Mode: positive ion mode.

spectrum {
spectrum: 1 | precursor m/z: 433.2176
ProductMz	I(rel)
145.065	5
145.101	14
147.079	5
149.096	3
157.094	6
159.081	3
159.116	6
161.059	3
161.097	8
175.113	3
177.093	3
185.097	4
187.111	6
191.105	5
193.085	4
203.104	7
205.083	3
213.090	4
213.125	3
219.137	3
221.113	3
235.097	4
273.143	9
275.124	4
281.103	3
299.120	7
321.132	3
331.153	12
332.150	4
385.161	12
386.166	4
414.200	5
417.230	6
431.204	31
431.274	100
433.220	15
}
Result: No confident match or formula. Retention 54 s.

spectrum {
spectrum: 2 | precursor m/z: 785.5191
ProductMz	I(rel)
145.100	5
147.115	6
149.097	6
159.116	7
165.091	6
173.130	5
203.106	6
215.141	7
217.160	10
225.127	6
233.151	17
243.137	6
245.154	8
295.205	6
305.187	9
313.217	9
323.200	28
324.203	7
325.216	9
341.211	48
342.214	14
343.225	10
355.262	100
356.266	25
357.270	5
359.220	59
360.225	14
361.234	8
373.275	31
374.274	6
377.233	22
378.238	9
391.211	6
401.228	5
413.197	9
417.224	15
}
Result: Unassigned. Retention 58 s.

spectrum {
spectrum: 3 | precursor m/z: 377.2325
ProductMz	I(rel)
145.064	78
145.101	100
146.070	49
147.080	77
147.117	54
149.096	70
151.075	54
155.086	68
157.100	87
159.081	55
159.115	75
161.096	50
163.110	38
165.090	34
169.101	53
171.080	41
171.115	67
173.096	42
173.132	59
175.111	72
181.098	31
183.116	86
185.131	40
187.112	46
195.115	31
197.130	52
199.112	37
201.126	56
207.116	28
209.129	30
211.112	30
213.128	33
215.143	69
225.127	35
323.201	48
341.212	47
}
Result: Likely formula C22H32O5 ([M+H]+, ion C22H33O5+). Estimated probability 0.85. Retention 59 s.
Peak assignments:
145.064: C10H9O+
147.080: C10H11O+
149.096: C10H13O+
151.075: C9H11O2+
155.086: C12H11+
159.081: C11H11O+
161.096: C11H13O+
163.110: C11H15O+
165.090: C10H13O2+
171.080: C12H11O+
173.096: C12H13O+
175.111: C12H15O+
183.116: C14H15+
187.112: C13H15O+
201.126: C14H17O+
207.116: C16H15+
215.143: C15H19O+

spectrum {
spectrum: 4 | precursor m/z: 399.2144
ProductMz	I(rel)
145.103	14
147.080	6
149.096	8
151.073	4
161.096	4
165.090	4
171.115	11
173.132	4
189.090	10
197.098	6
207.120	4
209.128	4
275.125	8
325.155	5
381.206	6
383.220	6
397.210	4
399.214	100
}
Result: Tentative composition C22H32NaO5+. Estimated probability 0.85. Retention 62 s.
Peak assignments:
147.080: C10H11O+
149.096: C10H13O+
151.073: C7H12NaO2+
161.096: C11H13O+
165.090: C10H13O2+
189.090: C12H13O2+
275.125: C14H20NaO4+

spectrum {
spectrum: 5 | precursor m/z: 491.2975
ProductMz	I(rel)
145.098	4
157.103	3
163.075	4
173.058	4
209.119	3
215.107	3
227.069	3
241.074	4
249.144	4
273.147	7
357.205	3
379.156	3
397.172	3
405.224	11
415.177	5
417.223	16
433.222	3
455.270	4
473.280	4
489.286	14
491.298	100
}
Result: Tentative composition C26H44NaO7+. Retention 70 s.

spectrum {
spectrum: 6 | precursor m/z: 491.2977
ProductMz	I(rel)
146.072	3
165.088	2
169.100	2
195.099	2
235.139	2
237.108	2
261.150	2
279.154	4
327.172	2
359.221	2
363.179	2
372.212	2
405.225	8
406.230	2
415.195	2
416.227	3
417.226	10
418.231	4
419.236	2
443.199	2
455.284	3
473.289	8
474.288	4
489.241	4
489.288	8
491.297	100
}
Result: Tentative composition C26H44NaO7+. Retention 72 s.

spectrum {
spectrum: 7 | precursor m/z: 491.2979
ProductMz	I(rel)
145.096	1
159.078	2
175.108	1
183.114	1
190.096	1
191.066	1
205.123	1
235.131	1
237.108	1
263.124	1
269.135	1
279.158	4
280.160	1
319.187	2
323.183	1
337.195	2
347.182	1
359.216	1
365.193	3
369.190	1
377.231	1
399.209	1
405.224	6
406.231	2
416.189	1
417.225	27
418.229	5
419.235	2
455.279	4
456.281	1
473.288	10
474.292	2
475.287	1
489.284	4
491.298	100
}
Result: Tentative composition C26H44NaO7+. Estimated probability 0.65. Retention 83 s.
Peak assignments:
159.078: C9H12NaO+
263.124: C13H20NaO4+
279.158: C16H23O4+
319.187: C17H28NaO4+
417.225: C22H34NaO6+ (loss of C4H10O)
491.298: C26H44NaO7+ (precursor)

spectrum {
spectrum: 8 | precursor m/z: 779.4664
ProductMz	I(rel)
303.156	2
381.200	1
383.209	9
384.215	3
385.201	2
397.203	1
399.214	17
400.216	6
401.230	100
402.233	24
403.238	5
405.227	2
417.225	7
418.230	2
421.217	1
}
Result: Tentative composition C44H68NaO10+. Estimated probability 0.71. Retention 88 s.

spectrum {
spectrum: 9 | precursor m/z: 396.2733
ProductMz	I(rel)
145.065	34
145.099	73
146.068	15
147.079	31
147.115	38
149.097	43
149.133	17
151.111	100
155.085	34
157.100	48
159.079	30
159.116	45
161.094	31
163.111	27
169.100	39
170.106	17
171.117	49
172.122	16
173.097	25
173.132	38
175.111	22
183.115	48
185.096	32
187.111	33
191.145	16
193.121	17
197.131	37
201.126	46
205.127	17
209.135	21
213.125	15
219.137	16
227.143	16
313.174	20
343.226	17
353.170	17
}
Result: Likely formula C22H34O5 ([M+NH4]+, ion C22H38NO5+). Estimated probability 0.82. Retention 93 s.
Peak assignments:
145.065: C10H9O+
147.079: C10H11O+
149.133: C11H17+
151.111: C10H15O+
155.085: C12H11+
159.079: C11H11O+
163.111: C11H15O+
175.111: C12H15O+
183.115: C14H15+
185.096: C13H13O+
187.111: C13H15O+
193.121: C12H17O2+
197.131: C15H17+
201.126: C14H17O+
219.137: C14H19O2+
343.226: C22H31O3+ (loss of 2 H2O + NH3)

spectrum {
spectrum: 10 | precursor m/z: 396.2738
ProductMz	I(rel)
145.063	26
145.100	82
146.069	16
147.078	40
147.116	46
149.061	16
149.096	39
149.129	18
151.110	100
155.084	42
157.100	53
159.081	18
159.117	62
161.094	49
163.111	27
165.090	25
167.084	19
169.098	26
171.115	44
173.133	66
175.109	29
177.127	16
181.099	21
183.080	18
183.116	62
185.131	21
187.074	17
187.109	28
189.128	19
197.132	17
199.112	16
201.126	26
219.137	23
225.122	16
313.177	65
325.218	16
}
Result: By mass alone: 155.084 C12H11+, 149.096 C10H13O+. Retention 96 s.

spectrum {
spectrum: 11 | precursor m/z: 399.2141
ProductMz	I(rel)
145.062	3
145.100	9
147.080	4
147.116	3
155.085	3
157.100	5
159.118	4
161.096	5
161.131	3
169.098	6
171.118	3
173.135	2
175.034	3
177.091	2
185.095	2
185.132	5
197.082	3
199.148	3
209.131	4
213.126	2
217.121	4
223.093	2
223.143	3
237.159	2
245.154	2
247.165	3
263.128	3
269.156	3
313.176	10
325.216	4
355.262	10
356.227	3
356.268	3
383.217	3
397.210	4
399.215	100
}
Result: Likely formula C22H32O5 ([M+Na]+, ion C22H32NaO5+). Estimated probability 0.72. Retention 97 s.
Peak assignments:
145.062: C8H10NaO+
147.080: C10H11O+
155.085: C12H11+
161.096: C11H13O+
177.091: C11H13O2+
185.095: C13H13O+
199.148: C15H19+
209.131: C16H17+
213.126: C15H17O+
217.121: C14H17O2+
223.093: C10H16NaO4+
245.154: C16H21O2+
247.165: C14H24NaO2+
263.128: C15H19O4+
313.176: C18H26NaO3+ (loss of C4H6O2)
325.216: C22H29O2+ (loss of H3NaO3)

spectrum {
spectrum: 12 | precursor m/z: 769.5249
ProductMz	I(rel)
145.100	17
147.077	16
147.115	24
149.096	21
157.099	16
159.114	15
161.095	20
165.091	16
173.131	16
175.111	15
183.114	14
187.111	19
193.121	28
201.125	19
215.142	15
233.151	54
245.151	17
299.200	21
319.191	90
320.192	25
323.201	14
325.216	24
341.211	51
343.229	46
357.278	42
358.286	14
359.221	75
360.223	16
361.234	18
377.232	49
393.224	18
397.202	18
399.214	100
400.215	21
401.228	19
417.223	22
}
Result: By mass alone: 165.091 C10H13O2+, 149.096 C10H13O+. Retention 105 s.

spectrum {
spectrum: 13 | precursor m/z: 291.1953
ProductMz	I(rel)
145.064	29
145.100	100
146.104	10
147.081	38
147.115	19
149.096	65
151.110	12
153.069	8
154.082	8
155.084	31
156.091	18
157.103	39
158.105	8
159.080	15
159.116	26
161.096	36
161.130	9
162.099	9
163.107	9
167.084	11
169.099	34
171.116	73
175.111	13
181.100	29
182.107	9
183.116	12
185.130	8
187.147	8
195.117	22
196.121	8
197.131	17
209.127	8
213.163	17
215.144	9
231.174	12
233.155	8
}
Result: Likely formula C18H26O3 ([M+H]+, ion C18H27O3+). Estimated probability 0.82. Retention 110 s.
Peak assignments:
145.064: C10H9O+
147.081: C10H11O+
149.096: C10H13O+
151.110: C10H15O+
153.069: C12H9+
159.080: C11H11O+
161.096: C11H13O+
175.111: C12H15O+
187.147: C14H19+
195.117: C15H15+ (loss of C3H12O3)
197.131: C15H17+ (loss of C3H10O3)
213.163: C16H21+ (loss of C2H6O3)
231.174: C16H23O+ (loss of C2H4O2)

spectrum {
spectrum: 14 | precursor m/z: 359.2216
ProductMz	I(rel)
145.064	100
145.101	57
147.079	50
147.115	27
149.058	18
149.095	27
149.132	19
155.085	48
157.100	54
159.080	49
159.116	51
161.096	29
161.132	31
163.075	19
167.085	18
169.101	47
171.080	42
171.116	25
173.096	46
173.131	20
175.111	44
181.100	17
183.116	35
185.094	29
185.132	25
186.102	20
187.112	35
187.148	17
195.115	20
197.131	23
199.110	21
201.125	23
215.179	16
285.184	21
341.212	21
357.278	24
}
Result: Likely formula C22H30O4 ([M+H]+, ion C22H31O4+). Estimated probability 0.77. Retention 112 s.
Peak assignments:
145.064: C10H9O+
149.095: C10H13O+
149.132: C11H17+
155.085: C12H11+
159.080: C11H11O+
161.096: C11H13O+
163.075: C10H11O2+
167.085: C13H11+
171.080: C12H11O+
173.096: C12H13O+
175.111: C12H15O+
181.100: C14H13+
183.116: C14H15+
187.112: C13H15O+
187.148: C14H19+
215.179: C16H23+
285.184: C19H25O2+ (loss of C3H6O2)

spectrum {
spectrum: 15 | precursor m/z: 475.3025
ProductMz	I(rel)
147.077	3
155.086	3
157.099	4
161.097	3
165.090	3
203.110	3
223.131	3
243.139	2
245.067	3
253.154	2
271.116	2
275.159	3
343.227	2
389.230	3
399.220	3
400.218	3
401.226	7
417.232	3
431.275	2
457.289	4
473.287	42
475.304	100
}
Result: Tentative composition C26H44NaO6+. Retention 121 s.

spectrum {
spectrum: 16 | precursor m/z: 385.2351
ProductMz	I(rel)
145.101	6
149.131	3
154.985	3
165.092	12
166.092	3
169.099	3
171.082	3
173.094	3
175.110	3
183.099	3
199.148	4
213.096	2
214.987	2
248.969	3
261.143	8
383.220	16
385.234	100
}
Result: Tentative composition C22H34NaO4+. Retention 132 s.

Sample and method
Acquired on: maXis
Sample: run type: standard; material: synthetic acyl ester mixture with fatty acid C22:5; method: LC-MS/MS, maXis Q-ToF, positive mode
Project: Synthetic mixtures of acyl esters
